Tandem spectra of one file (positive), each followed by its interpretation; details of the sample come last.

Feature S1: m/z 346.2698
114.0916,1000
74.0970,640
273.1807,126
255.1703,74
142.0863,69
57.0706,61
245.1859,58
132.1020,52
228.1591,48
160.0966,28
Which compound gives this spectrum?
Formula candidates: C17H36N3O4+ (score 0.80, explains 77%). Assuming C17H36N3O4+: fragment formulas: 273.1807 C13H25N2O4+, 245.1859 C12H25N2O3+, 228.1591 C12H22NO3+, 142.0863 C7H12NO2+, 132.1020 C6H14NO2+, 114.0916 C6H12NO+, 74.0970 C4H12N+, 57.0706 C4H9+. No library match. RT 3.0 min.

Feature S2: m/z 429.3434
114.0916,1000 "C6H12NO+"
338.2437,253
208.1331,181 "C12H18NO2+"
74.0970,134 "C4H12N+"
227.1754,86 "C12H23N2O2+"
131.1178,81 "C6H15N2O+"
356.2547,72 "C18H34N3O4+ loss of C4H11N"
95.0497,50 "C6H7O+"
96.0813,48 "C6H10N+"
226.1911,36
What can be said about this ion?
Ion formula probably C22H45N4O4+. This ion alone may not settle the call. Estimated probability 0.53. RT 3.0 min.

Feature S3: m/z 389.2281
244.1542,1000 "C12H22NO4+"
114.0917,350 "C6H12NO+"
148.0969,294 "C6H14NO3+"
198.1489,276 "C11H20NO2+"
84.0813,202 "C5H10N+"
102.0919,142 "C5H12NO+"
85.0654,141 "C5H9O+"
325.2109,74
261.1805,61
69.0705,47 "C5H9+"
Identity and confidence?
Ion formula probably C18H33N2O7+. A better scan would help confirm this. Estimated probability 0.73. RT 3.0 min.

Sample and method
Source given for the study: environmental samples
Instrument: Q Exactive
Study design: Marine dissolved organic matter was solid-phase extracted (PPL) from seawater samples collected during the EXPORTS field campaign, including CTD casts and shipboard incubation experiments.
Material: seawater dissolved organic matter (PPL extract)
Setting: shipboard incubation experiment
Method: LC-MS/MS positive mode, Q Exactive
Study: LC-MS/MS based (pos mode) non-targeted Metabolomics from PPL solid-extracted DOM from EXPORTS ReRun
Tags: dom, EXPORTS, Marine Metabolomics
